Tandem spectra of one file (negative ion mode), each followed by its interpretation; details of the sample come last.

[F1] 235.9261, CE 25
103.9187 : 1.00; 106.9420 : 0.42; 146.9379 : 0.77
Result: Reads as inorganic or metal-containing ion. A better scan would help confirm this. Eluted at 1333 s.

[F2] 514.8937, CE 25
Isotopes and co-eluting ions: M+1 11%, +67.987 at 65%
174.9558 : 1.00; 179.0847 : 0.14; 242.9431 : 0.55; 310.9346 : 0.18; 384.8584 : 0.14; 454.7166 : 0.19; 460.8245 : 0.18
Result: Reads as inorganic or metal-containing ion. Eluted at 1331 s.

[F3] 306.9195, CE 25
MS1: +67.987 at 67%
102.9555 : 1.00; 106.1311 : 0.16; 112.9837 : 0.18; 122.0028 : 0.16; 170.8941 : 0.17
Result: Reads as inorganic or metal-containing ion. Eluted at 1330 s.

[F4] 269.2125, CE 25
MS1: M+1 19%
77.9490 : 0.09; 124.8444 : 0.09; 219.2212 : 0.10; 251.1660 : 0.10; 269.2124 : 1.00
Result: Ion formula probably C16H29O3-. A better scan would help confirm this. Eluted at 1333 s.

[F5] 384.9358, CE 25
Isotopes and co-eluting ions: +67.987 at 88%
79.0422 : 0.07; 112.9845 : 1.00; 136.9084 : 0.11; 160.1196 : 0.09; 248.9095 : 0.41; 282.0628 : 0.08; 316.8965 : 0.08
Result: Probably not a sample metabolite as such: salt cluster ion, C6O6F9Na2-. Eluted at 1330 s.

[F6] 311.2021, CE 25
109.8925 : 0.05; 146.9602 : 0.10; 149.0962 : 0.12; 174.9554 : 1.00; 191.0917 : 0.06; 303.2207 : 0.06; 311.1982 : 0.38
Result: Ion formula probably C21H27O2-. Much of the strong signal is not assigned to this ion. The spectrum may be mixed. Eluted at 1333 s.

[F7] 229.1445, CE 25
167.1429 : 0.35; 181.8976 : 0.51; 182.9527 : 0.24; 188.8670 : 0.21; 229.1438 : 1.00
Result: Ion formula probably C12H21O4-. Eluted at 1332 s.

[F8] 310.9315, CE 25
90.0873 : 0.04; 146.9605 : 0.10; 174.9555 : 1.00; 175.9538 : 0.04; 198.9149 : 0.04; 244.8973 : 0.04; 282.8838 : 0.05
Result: Reads as inorganic or metal-containing ion. The spectrum may be mixed. Eluted at 1334 s.

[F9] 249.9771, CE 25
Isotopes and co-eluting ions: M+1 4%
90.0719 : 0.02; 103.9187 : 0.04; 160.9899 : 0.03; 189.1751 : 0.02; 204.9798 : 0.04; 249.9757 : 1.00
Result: Reads as inorganic or metal-containing ion. A better scan would help confirm this. Eluted at 1333 s.

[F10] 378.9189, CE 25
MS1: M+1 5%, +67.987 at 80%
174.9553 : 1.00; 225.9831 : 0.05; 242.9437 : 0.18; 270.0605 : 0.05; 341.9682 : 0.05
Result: Reads as inorganic or metal-containing ion. Eluted at 1329 s.

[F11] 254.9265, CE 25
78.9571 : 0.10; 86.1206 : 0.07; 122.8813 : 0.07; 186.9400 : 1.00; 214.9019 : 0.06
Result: Reads as inorganic or metal-containing ion. The spectrum may be mixed. Eluted at 1332 s.

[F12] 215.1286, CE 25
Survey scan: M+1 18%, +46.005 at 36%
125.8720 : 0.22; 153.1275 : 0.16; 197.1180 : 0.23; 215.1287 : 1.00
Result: Ion C11H19O4-, likely [M-H]- of C11H20O4; structure open. Eluted at 1332 s.
Peak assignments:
  m/z 153.1275 C10H17O- loss of CH2O3
  m/z 197.1180 C11H17O3- loss of H2O
  m/z 215.1287 C11H19O4- precursor
Candidates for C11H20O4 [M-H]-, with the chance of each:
  30% Undecanedioic acid, O=C(O)CCCCCCCCCC(=O)O
  70% not listed

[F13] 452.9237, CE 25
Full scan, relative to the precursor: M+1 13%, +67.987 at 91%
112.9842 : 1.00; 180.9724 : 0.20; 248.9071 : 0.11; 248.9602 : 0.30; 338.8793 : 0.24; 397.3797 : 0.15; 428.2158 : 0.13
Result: Reads as inorganic or metal-containing ion. Eluted at 1332 s.

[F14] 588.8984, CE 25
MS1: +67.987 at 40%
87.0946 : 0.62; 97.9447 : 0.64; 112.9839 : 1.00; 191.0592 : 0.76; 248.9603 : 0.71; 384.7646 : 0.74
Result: Reads as inorganic or metal-containing ion. Eluted at 1332 s.

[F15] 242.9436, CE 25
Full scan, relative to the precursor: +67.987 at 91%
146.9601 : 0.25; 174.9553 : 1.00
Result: Reads as inorganic or metal-containing ion. A better scan would help confirm this. Eluted at 1333 s.

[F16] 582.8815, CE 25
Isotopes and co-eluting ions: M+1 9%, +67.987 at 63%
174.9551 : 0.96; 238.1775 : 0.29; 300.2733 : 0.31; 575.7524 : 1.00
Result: Reads as inorganic or metal-containing ion. Eluted at 1331 s.

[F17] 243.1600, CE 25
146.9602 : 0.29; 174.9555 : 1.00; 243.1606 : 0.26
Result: Ion formula probably C13H23O4-. Much of the strong signal is not assigned to this ion. The spectrum may be mixed. Eluted at 1334 s.

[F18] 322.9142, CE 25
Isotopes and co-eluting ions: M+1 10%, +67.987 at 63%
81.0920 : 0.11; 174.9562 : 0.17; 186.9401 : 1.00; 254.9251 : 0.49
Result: Probably not a sample metabolite as such: salt cluster ion, C2H6O7F3Na2K2-. Eluted at 1328 s.

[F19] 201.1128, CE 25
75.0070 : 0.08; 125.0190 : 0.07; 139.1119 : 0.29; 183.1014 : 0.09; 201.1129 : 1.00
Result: Ion C10H17O4-, likely [M-H]- of C10H18O4; structure open. A better scan would help confirm this. The spectrum may be mixed. Eluted at 1329 s.
Peak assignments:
  m/z 139.1119 C9H15O- loss of CH2O3
  m/z 201.1129 C10H17O4- precursor
Candidates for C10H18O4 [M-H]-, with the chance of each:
  30% Sebacic acid, O=C(O)CCCCCCCCC(=O)O
  70% not listed

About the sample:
Instrument: Thermo Q Exactive Orbitrap
Run type: pooled QC
Method: negative ion mode
Run details: sample source: Renal cancer cells (RCC4) Factor Value[Ion; chromatography: Reversed phase; ACQUITY UPLC CSH C18 (150 x 2.1mm,1.7um); material: Renal cancer cells (RCC4)
Study: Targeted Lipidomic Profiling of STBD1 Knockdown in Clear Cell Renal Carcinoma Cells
